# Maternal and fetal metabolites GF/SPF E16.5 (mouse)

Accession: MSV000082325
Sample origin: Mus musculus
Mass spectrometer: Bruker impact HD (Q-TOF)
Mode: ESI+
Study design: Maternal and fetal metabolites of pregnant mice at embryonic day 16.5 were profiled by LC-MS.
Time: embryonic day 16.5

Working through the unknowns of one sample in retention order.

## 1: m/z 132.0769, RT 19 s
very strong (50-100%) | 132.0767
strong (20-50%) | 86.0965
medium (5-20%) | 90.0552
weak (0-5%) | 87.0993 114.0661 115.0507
Ion formula C4H10N3O2+; adduct and structure open.

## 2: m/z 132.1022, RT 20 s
very strong (50-100%) | 86.0966 [C5H12N+] 132.1021 [precursor]
medium (5-20%) | 90.0552 [C3H8NO2+]
weak (0-5%) | 85.0308 86.0582 87.1001 116.0713
[M+H]+ of C6H13NO2; a weak lead is Leucine, CC(C)CC(N)C(=O)O or something close to it. Likely class: Carboxylic acids and derivatives. Estimated probability 0.55.
Candidates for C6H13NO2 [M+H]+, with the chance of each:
  Leucine, CC(C)CC(N)C(=O)O (0.55)
  Isoleucine, CCC(C)C(N)C(=O)O (0.06)
  none of these (0.39)

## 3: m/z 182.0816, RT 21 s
very strong (50-100%) | 136.0752 [C8H10NO+ tyrosine immonium] 165.0544 [C9H9O3+] 182.0806 [precursor]
strong (20-50%) | 119.0494 [C8H7O+] 123.0445 [C7H7O2+] 141.9588 147.0458
medium (5-20%) | 91.0377 98.9766 102.9689 116.0565 118.0654 [C8H8N+] 134.9292 140.0029 140.9492 141.9264 157.9787 159.9674 162.9884 163.9716 166.0557 176.0215
weak (0-5%) | 91.0546 [C7H7+ benzyl/tropylium] 95.9746 108.9881 125.0108 137.0630 146.9824
Likely Tyrosine, NC(Cc1ccc(O)cc1)C(=O)O (C9H11NO3, [M+H]+). Likely class: Carboxylic acids and derivatives. This scan alone may not settle the call. Estimated probability 0.87.
Candidates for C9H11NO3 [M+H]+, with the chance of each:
  Tyrosine, NC(Cc1ccc(O)cc1)C(=O)O (0.87)
  none of these (0.13)

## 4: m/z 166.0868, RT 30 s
very strong (50-100%) | 120.0806 [C8H10N+] 166.0858 [precursor]
medium (5-20%) | 79.0568 84.9621 119.0507 121.0902 125.9884 131.0492 [C9H7O+] 135.0337 143.9928
weak (0-5%) | 102.9995 118.0655 121.0086 123.9631 124.0101 125.0186 140.9704 147.0036 149.0758 160.9886 161.9040 161.9964
[M+H]+ of C9H11NO2; best candidate, uncertain: Phenylalanine, NC(Cc1ccccc1)C(=O)O. This scan alone may not settle the call. Estimated probability 0.67.
Candidates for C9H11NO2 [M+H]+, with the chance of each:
  Phenylalanine, NC(Cc1ccccc1)C(=O)O (0.67)
  none of these (0.33)

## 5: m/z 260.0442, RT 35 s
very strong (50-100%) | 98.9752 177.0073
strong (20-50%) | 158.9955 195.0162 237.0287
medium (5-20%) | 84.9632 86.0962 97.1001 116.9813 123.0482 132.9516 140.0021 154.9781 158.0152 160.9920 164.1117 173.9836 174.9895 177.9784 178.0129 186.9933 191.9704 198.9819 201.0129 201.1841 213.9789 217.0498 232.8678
Probably not a sample metabolite as such: calcium adduct ion, CaC8H14NO6+. This scan alone may not settle the call. Estimated probability 0.81.

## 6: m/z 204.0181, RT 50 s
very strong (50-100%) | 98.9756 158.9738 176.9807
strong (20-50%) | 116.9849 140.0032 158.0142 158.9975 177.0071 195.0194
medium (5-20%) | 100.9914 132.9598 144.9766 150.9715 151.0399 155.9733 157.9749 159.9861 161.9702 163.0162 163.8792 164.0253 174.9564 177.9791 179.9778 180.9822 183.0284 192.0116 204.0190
Likely inorganic or metal-containing ion. Estimated probability 0.65.

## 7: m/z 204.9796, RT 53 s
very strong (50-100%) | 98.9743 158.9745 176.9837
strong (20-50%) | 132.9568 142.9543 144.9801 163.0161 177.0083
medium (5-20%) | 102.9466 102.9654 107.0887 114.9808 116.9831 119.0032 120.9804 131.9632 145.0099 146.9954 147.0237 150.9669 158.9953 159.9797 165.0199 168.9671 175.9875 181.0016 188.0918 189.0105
Precursor loses CH2O2 to 158.9745.

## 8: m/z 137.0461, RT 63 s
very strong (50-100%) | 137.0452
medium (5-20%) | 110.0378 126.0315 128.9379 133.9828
Ion formula C5H5N4O+; adduct and structure open. Possibly formed in the source.

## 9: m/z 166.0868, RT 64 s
very strong (50-100%) | 120.0809 [C8H10N+] 166.0863 [precursor]
weak (0-5%) | 84.9601 91.0553 100.9930 120.0256 121.0867 125.9840 129.9547 131.0512 149.0622 150.0045
Tentative composition C9H12NO2+. This scan alone may not settle the call. Estimated probability 0.56.
Candidates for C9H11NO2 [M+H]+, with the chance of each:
  Phenylalanine, NC(Cc1ccccc1)C(=O)O (0.49)
  none of these (0.51)

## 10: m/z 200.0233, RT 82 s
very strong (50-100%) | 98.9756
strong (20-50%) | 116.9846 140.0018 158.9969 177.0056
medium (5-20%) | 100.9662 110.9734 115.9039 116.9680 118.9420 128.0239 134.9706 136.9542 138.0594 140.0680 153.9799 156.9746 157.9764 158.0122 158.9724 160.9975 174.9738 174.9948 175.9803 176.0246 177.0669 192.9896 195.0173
Probably not a sample metabolite as such: calcium adduct ion, CaC6H10NO4+. Estimated probability 0.96.

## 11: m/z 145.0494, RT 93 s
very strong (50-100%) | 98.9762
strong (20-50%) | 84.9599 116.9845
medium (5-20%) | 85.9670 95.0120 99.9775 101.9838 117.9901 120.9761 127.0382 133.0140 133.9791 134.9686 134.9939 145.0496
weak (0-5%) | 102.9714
Likely inorganic or metal-containing ion. Estimated probability 0.80.

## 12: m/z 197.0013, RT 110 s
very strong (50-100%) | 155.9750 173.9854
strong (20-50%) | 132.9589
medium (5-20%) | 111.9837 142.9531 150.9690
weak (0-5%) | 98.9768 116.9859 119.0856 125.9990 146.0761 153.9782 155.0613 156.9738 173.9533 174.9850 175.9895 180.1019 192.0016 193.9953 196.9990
Likely inorganic or metal-containing ion. Estimated probability 0.80.

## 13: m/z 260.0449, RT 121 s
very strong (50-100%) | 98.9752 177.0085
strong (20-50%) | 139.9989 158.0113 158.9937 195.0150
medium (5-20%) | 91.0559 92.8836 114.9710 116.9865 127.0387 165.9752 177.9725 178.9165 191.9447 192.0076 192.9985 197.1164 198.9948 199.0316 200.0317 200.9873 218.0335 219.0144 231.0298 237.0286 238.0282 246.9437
Probably not a sample metabolite as such: calcium adduct ion, CaC8H14NO6+. Estimated probability 0.95.

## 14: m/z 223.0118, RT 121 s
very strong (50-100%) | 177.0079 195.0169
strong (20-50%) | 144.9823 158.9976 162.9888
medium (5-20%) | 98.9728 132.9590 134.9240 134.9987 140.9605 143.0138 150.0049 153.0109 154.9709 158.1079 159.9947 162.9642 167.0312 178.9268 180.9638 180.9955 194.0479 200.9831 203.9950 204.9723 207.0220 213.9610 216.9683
Precursor loses CO to 195.0169, CH2O2 to 177.0079.

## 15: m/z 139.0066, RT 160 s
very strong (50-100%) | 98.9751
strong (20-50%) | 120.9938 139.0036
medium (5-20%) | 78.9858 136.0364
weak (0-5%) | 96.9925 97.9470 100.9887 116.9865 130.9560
Likely inorganic or metal-containing ion. Estimated probability 0.80.

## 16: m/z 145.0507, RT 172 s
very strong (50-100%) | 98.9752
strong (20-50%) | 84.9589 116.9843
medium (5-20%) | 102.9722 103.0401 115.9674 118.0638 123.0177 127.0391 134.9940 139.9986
Likely inorganic or metal-containing ion. Estimated probability 0.80.

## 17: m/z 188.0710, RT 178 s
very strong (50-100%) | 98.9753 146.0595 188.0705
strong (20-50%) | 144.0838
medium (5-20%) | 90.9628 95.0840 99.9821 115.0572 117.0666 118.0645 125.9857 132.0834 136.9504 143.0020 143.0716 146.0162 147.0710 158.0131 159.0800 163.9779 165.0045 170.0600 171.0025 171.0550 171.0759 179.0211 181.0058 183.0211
Tentative composition C11H10NO2+. This scan alone may not settle the call. Much of the strong signal is not assigned to this ion.

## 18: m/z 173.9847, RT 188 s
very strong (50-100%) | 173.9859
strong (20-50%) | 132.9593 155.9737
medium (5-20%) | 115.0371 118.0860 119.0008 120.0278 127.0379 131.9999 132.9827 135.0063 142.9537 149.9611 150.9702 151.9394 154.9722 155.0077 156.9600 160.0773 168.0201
Likely inorganic or metal-containing ion. This scan alone may not settle the call. Estimated probability 0.78.

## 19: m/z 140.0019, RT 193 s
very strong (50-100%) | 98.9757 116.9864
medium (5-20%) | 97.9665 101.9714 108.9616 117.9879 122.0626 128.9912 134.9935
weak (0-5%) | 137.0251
Likely inorganic or metal-containing ion. Estimated probability 0.80.
